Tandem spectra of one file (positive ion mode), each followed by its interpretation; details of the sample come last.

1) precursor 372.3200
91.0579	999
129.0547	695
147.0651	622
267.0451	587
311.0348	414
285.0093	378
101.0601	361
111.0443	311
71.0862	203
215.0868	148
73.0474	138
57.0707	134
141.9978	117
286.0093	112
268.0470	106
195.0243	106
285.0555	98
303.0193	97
Small ions: 129.0547 C6H9O3+, 111.0443 C6H7O2+, 101.0601 C5H9O2+, 71.0862 C5H11+. RT 341 s.

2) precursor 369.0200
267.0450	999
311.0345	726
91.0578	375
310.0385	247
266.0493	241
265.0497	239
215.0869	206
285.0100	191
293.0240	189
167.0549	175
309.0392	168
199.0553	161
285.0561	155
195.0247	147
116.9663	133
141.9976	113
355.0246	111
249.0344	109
Probably not a sample metabolite as such: calcium adduct ion, CaC18H14O4Cl+. Estimated probability 0.65. RT 316 s.

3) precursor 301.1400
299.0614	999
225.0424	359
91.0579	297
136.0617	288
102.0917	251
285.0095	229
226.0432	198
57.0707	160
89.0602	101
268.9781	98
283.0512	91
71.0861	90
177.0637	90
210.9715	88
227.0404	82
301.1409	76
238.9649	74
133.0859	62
Likely siloxane background ion. Estimated probability 0.95. RT 328 s.

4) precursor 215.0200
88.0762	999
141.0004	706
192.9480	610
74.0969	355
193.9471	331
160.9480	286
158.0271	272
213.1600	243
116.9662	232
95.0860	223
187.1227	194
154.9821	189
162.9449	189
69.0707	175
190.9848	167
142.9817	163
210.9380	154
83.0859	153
No annotation. RT 355 s.

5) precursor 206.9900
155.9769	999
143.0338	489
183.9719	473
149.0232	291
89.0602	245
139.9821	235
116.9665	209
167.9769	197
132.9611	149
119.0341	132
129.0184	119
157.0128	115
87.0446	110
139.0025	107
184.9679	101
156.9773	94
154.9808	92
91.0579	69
Not annotated. RT 334 s.

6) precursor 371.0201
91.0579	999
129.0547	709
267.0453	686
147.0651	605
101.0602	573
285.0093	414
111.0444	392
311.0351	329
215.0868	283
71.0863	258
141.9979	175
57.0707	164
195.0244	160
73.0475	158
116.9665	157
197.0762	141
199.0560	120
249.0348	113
Small ions: 129.0547 C6H9O3+, 111.0444 C6H7O2+, 101.0602 C5H9O2+, 71.0863 C5H11+. RT 343 s.

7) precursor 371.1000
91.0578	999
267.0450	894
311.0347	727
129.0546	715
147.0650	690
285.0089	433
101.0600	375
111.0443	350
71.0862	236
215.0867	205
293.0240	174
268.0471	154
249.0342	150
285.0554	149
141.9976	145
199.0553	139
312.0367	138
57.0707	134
Likely metal adduct ion. Estimated probability 0.52. RT 320 s.

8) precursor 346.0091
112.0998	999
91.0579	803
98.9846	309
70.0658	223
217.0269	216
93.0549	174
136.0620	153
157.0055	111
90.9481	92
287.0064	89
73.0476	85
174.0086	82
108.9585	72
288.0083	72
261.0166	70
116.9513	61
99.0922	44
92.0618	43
Small ions: 136.0620 C5H6N5+, 93.0549 C3H9O3+, 70.0658 C4H8N+. Often a marker: 136.0620 (protonated adenine), 70.0658 (proline immonium); isomers are possible. RT 321 s.

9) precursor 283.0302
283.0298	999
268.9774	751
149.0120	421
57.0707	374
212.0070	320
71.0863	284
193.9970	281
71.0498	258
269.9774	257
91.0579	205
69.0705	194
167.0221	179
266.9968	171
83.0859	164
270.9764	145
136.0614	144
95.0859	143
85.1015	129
Small ions: 71.0863 C5H11+, 71.0498 C4H7O+, 69.0705 C5H9+. RT 360 s.

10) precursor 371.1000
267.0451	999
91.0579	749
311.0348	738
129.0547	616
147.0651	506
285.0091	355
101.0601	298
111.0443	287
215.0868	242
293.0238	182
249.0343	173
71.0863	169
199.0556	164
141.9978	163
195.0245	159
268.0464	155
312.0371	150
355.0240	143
Likely metal adduct ion. Estimated probability 0.52. RT 296 s.

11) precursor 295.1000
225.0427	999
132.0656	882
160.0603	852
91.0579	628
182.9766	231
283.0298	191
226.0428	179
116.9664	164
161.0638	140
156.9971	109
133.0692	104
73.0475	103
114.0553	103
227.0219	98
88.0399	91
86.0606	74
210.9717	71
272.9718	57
Small ions: 132.0656 C5H10NO3+, 114.0553 C5H8NO2+, 88.0399 C3H6NO2+, 86.0606 C4H8NO+. RT 333 s.

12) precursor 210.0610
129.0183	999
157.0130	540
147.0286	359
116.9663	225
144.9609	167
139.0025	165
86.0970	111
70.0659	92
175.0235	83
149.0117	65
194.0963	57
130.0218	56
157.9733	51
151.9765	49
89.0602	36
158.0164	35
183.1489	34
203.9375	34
[M+NH4]+ of C6H8O7; best candidate, uncertain: Citric acid, O=C(O)CC(O)(CC(=O)O)C(=O)O. Estimated probability 0.59. RT 345 s.
Peaks:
175.0235: C6H7O6+ (loss of H2O + NH3)
157.0130: C6H5O5+ (loss of 2 H2O + NH3)
147.0286: C5H7O5+ (loss of CH5NO2)
129.0183: C5H5O4+ (loss of CH7NO3)
Ranked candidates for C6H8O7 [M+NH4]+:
Citric acid, O=C(O)CC(O)(CC(=O)O)C(=O)O: 0.59
2-(dioxiran-3-ylmethyl)-2-hydroxybutanedioic acid, O=C(O)CC(O)(CC1OO1)C(=O)O: 0.03
something else: 0.38

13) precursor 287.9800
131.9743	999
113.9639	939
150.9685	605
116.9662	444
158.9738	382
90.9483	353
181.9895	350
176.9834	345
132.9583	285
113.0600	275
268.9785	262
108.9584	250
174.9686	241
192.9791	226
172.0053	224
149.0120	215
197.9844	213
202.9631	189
Likely inorganic or metal-containing ion. Estimated probability 0.80. RT 309 s.

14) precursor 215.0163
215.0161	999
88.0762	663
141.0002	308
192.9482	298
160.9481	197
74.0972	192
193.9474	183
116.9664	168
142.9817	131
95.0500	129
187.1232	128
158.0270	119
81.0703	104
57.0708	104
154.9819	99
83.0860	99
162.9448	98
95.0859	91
Ion formula C6H8NaO7+; adduct and structure open. This ion alone may not settle the call. Some main peaks are unassigned, so the spectrum may be mixed. RT 329 s.

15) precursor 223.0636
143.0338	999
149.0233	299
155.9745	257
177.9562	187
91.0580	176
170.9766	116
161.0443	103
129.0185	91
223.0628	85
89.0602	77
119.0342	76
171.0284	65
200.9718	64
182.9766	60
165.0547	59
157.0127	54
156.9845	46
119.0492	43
Small ions: 119.0342 C4H7O4+, 89.0602 C4H9O2+. RT 323 s.

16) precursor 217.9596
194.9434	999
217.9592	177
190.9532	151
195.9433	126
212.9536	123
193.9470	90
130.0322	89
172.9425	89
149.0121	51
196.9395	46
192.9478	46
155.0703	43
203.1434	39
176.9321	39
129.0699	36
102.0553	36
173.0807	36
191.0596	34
Likely inorganic or metal-containing ion. Estimated probability 0.80. RT 347 s.

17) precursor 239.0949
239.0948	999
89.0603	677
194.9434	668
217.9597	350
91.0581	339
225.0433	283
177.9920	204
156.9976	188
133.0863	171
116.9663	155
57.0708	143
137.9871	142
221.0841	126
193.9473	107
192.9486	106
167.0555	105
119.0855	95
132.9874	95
Small ions: 133.0863 C6H13O3+, 119.0855 C9H11+, 89.0603 C4H9O2+. Often a marker: 133.0863 (polyethylene glycol unit), 89.0603 (polyethylene glycol unit); isomers are possible. RT 328 s.

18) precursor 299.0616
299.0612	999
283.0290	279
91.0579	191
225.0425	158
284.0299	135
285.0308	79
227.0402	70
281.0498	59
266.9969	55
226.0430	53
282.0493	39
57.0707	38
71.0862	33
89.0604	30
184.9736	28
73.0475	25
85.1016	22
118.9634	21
Small ions: 89.0604 C4H9O2+, 85.1016 C6H13+, 71.0862 C5H11+. RT 318 s.

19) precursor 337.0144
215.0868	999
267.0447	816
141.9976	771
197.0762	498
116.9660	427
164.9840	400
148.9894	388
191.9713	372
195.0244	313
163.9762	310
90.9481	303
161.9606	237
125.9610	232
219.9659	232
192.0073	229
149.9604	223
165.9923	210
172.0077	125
Likely metal adduct ion. Estimated probability 0.65. RT 327 s.

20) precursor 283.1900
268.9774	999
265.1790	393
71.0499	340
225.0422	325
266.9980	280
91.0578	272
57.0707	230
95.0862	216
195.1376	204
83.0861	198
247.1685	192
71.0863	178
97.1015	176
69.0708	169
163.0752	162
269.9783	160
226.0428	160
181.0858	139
Ion C16H27O4+, likely [M+H]+ of C16H26O4; structure open. RT 337 s.

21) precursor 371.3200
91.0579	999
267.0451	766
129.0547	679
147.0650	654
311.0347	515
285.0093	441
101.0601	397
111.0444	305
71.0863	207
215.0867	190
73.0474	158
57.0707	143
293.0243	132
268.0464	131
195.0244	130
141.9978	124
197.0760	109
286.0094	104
Small ions: 129.0547 C6H9O3+, 111.0444 C6H7O2+, 101.0601 C5H9O2+, 71.0863 C5H11+. RT 336 s.

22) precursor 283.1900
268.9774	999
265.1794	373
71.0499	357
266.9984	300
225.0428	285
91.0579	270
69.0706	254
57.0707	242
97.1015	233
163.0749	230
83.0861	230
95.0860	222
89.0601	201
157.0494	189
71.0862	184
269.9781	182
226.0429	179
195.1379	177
Ion C16H27O4+, likely [M+H]+ of C16H26O4; structure open. Estimated probability 0.85. RT 303 s.
Peaks:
195.1379: C12H19O2+ (loss of C4H8O2)
157.0494: C7H9O4+
97.1015: C7H13+
95.0860: C7H11+
83.0861: C6H11+
71.0862: C5H11+
71.0499: C4H7O+
69.0706: C5H9+
57.0707: C4H9+
Ranked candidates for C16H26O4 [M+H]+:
5-butanoyl-2-heptyl-4-hydroxy-2,3-dihydropyran-6-one, CCCCCCCC1CC(O)=C(C(=O)CCC)C(=O)O1: 0.14
3-(1-hydroxydecylidene)-6-methyloxane-2,4-dione, CCCCCCCCCC(O)=C1C(=O)CC(C)OC1=O: 0.05
6-undecyloxane-2,3,4-trione, CCCCCCCCCCCC1CC(=O)C(=O)C(=O)O1: 0.04
something else: 0.77

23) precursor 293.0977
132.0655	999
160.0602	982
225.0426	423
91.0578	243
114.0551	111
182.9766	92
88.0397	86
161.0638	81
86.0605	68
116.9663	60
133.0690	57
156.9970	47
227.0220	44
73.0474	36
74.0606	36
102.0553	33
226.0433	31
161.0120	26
Likely EDTA, O=C(O)CN(CCN(CC(=O)O)CC(=O)O)CC(=O)O (C10H16N2O8, [M+H]+). Class: Carboxylic acids and derivatives. Estimated probability 0.89. RT 322 s.
Peaks:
160.0602: C6H10NO4+ (piece *CCN(CC(=O)O)CC(=O)O)
132.0655: C5H10NO3+
114.0551: C5H8NO2+
88.0397: C3H6NO2+
86.0605: C4H8NO+
Ranked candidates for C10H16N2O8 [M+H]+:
EDTA, O=C(O)CN(CCN(CC(=O)O)CC(=O)O)CC(=O)O: 0.89
something else: 0.11

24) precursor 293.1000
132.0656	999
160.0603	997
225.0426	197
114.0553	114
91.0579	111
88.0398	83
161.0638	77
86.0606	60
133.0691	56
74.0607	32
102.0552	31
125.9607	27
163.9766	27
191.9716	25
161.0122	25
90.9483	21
Small ions: 132.0656 C5H10NO3+, 114.0553 C5H8NO2+, 88.0398 C3H6NO2+, 86.0606 C4H8NO+. RT 351 s.

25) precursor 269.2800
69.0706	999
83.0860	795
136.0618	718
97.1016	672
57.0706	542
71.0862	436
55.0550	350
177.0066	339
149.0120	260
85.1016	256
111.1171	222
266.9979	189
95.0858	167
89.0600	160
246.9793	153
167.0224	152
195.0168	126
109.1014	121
Small ions: 69.0706 C5H9+, 57.0706 C4H9+. RT 315 s.

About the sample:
Source: Theonella swinhoei
Instrument: Q Exactive
Preparation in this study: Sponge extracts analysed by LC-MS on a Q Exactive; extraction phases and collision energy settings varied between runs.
Dataset: Theonella swinhoei (white chemotype)
